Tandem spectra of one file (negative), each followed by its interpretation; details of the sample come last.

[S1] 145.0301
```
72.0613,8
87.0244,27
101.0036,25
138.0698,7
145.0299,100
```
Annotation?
Best ion formula, uncertain: C2H5N6S-. RT = 26.2 min Energy setting: 30.

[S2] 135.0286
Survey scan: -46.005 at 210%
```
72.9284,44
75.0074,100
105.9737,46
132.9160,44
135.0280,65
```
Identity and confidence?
Reads as inorganic or metal-containing ion. (p = 0.65). RT = 29.6 min Energy setting: 30.

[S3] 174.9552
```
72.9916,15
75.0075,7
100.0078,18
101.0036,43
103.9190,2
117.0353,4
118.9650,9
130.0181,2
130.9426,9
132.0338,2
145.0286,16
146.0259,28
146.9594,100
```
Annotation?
Losses from the precursor: CO to 146.9594. RT = 24.8 min Energy setting: 30.

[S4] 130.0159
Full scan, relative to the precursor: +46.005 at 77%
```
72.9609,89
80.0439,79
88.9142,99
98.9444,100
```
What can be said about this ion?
Reads as inorganic or metal-containing ion. (p = 0.65). RT = 19.0 min Energy setting: 30.

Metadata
Source: Homo sapiens
Instrument: Agilent 6545 QTOF
Preparation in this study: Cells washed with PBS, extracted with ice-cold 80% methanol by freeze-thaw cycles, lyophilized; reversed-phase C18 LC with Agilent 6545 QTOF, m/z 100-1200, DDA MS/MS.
Study design: Metabolomic profiling of triple-negative breast cancer MDA-MB-231 cells with or without knockdown of the histone demethylase KDM2B. Control (empty vector) and shKDM2B cells were compared, with four biological replicates each, in positive and negative ionization modes.
Genotype: control (empty vector)
Material: breast cancer cells
Extract: 80% methanol
Strain: MDA-MB-231
Project: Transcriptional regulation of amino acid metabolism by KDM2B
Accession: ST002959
